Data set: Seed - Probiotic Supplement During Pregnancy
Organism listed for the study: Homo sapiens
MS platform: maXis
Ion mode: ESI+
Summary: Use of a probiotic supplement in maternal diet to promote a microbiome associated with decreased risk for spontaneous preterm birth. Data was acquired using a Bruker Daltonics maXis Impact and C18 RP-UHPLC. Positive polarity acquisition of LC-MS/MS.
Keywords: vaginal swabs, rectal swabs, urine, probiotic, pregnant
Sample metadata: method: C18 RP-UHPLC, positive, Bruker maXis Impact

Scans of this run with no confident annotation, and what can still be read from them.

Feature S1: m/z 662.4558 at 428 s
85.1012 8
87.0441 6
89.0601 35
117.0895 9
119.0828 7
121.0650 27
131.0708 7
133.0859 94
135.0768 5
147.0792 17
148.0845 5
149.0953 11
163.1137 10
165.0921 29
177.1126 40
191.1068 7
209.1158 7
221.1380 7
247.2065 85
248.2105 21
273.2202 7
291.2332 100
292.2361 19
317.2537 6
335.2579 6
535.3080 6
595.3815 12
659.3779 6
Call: Tentatively CCCCCCCCCc1ccc(OCCOCCOCCOCCOCCOCCOCCOCCOCCC(=O)O)cc1 (C34H60O11, [M+NH4]+). (p = 0.54).
Chance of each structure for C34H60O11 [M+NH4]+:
CCCCCCCCCc1ccc(OCCOCCOCCOCCOCCOCCOCCOCCOCCC(=O)O)cc1 54%
CCCCCCCCCc1ccc(OCCOCCOCCOCCOCCOCCOCCOCCOCC(=O)OC)cc1 5%
CCCCCCCCc1ccc(OCCOCCOCCOCCOCCOCCOCCOCCOCCOCC=O)cc1 3%
something else 38%
Peaks:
85.1012: C6H13+
87.0441: C4H7O2+
89.0601: C4H9O2+
117.0895: C6H13O2+
121.0650: C8H9O+
131.0708: C6H11O3+
133.0859: C6H13O3+
147.0792: C10H11O+
149.0953: C10H13O+
163.1137: C11H15O+
165.0921: C10H13O2+
177.1126: C8H17O4+
191.1068: C12H15O2+
209.1158: C12H17O3+
221.1380: C10H21O5+
247.2065: C17H27O+
273.2202: C19H29O+
291.2332: C19H31O2+
335.2579: C21H35O3+
535.3080: C26H47O11+
595.3815: C33H55O9+

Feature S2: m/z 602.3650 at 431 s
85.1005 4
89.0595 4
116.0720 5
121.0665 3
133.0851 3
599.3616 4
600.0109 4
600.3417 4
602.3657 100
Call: Tentative composition C34H52NO8+. This ion alone may not settle the call. (p = 0.55).
Peaks:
85.1005: C6H13+
121.0665: C8H9O+
602.3657: C34H52NO8+ (precursor)

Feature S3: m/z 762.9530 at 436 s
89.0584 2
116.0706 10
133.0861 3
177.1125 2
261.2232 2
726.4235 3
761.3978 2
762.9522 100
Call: Low-mass fragments fit 116.0706 C5H10NO2+, 89.0584 C4H9O2+. Often a marker: 89.0584 (polyethylene glycol unit); isomers are possible.

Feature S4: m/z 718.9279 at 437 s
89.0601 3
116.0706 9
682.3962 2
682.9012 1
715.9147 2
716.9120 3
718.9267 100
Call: Precursor loses 2 H2O to 682.9012. Low-mass fragments fit 116.0706 C5H10NO2+, 89.0601 C4H9O2+. Often a marker: 89.0601 (polyethylene glycol unit); isomers are possible.

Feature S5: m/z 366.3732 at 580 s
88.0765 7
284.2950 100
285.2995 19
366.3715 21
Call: Likely N-cyclohexyloctadecanamide, CCCCCCCCCCCCCCCCCC(=O)NC1CCCCC1 or a close isomer (C24H47NO, [M+H]+). Class: Fatty Acyls. (p = 0.78).
Chance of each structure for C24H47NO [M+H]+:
N-cyclohexyloctadecanamide, CCCCCCCCCCCCCCCCCC(=O)NC1CCCCC1 78%
something else 22%
Peaks:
88.0765: C4H10NO+
284.2950: C18H38NO+
366.3715: C24H48NO+ (precursor)
